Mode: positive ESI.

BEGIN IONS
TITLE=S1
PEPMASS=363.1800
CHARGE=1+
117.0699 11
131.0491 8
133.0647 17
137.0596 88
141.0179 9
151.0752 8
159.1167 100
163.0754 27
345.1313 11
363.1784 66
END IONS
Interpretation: [M+H]+ of C20H26O6; best candidate, uncertain: Secoisolariciresinol, COc1cc(CC(CO)C(CO)Cc2ccc(O)c(OC)c2)ccc1O. Estimated probability 0.58. Retention time: 3.0 min.
Chance of each structure for C20H26O6 [M+H]+: 0.58 Secoisolariciresinol, COc1cc(CC(CO)C(CO)Cc2ccc(O)c(OC)c2)ccc1O; 0.03 Tetrahydrodehydrodiconiferyl alcohol, COc1cc(CC(CO)c2cc(CCCO)cc(OC)c2O)ccc1O; 0.39 something else
Peak formulas, by exact mass: 117.0699 C9H9+; 131.0491 C9H7O+; 133.0647 C9H9O+; 137.0596 C8H9O2+; 141.0179 C6H5O4+; 151.0752 C9H11O2+; 159.1167 C12H15+; 163.0754 C10H11O2+; 363.1784 C20H27O6+ precursor

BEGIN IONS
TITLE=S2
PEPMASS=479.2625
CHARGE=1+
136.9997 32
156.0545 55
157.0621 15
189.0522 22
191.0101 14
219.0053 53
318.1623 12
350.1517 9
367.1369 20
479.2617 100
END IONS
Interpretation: C25H44NaO3S2+; most likely C25H44O3S2 as [M+Na]+. No structure assigned. Another ion of the same compound would help confirm this. Estimated probability 0.71. Retention time: 6.6 min.
Peak formulas, by exact mass: 157.0621 C9H10NaO+; 189.0522 C9H10NaO3+; 318.1623 C17H27NaO2S+•; 367.1369 C17H28NaO3S2+; 479.2617 C25H44NaO3S2+ precursor

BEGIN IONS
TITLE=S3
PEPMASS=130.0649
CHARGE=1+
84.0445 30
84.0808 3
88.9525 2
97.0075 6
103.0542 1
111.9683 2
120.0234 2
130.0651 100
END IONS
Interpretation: Tentative composition C9H8N+. Retention time: 2.3 min.

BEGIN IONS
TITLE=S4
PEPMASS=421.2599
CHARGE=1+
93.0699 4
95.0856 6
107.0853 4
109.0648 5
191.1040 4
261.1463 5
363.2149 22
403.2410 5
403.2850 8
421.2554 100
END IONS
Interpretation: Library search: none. No confident formula. By mass alone: 109.0648 C7H9O+, 107.0853 C8H11+, 95.0856 C7H11+, 93.0699 C7H9+. Retention time: 4.4 min.

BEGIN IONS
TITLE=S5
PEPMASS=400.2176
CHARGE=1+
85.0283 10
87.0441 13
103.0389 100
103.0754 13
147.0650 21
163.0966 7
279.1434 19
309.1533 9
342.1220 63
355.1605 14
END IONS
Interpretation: C16H34NO10+; most likely C16H30O10 as [M+NH4]+. No structure assigned. Estimated probability 0.77. Retention time: 2.3 min.
Chance of each structure for C16H30O10 [M+NH4]+: 0.16 CCOC(=O)COCCOCCOCCOCCOCCOCC(=O)O (in silico); 0.04 COC(=O)COCCOCCOCCOCCOCCOCC(=O)OC; 0.04 COC(=O)CCOCCOCCOCCOCCOCCOCC(=O)O; 0.76 something else
Peak formulas, by exact mass: 85.0283 C4H5O2+; 87.0441 C4H7O2+; 103.0389 C4H7O3+; 103.0754 C5H11O2+; 147.0650 C6H11O4+; 163.0966 C7H15O4+; 279.1434 C12H23O7+; 309.1533 C13H25O8+; 355.1605 C14H27O10+

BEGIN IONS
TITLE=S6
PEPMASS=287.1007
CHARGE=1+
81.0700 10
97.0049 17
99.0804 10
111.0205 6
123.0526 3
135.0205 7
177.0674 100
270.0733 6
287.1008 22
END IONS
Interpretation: C13H16N2NaO4+; most likely C13H16N2O4 as [M+Na]+. No structure assigned. Estimated probability 0.73. Retention time: 2.0 min.
Peak formulas, by exact mass: 81.0700 C6H9+; 99.0804 C6H11O+; 270.0733 C13H13NNaO4+; 287.1008 C13H16N2NaO4+ precursor

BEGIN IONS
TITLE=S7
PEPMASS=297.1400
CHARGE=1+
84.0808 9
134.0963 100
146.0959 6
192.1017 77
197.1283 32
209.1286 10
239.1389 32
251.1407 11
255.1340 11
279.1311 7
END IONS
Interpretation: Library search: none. No confident formula. By mass alone: 146.0959 C10H12N+, 134.0963 C9H12N+, 84.0808 C5H10N+. Retention time: 2.7 min.

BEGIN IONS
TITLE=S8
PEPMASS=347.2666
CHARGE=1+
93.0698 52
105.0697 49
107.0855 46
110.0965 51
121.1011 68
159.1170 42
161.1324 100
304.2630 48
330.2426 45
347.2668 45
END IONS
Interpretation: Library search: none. Tentative formulas, best first: C19H36N2NaO2+ (score 0.13, explains 82%). By mass alone: 121.1011 C9H13+, 110.0965 C7H12N+, 107.0855 C8H11+, 105.0697 C8H9+, 93.0698 C7H9+. Retention time: 5.1 min.

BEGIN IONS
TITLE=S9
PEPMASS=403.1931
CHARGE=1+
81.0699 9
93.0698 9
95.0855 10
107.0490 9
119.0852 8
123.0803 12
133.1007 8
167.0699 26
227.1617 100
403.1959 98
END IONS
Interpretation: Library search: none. No confident formula. Neutral losses: C6H8O6 to 227.1617. By mass alone: 133.1007 C10H13+, 123.0803 C8H11O+, 119.0852 C9H11+, 107.0490 C7H7O+, 95.0855 C7H11+, 93.0698 C7H9+, 81.0699 C6H9+. Retention time: 3.9 min.

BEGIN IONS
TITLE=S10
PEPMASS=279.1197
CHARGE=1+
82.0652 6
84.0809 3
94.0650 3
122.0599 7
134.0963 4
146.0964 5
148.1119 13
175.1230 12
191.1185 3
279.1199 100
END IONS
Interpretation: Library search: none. Tentative formulas, best first: C11H23N2O2S2+ (score 0.12, explains 72%). By mass alone: 148.1119 C10H14N+, 146.0964 C10H12N+, 134.0963 C9H12N+, 122.0599 C7H8NO+, 94.0650 C6H8N+, 84.0809 C5H10N+, 82.0652 C5H8N+. Commonly read as 84.0809 (lysine or pipecolate immonium), though other structures fit. Retention time: 2.4 min.

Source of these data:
Source given for the study: Homo sapiens
MS platform: Q Exactive
Extract: ethanol
Material: surface swab
Setting: house
Data set: Homechem LCMS data
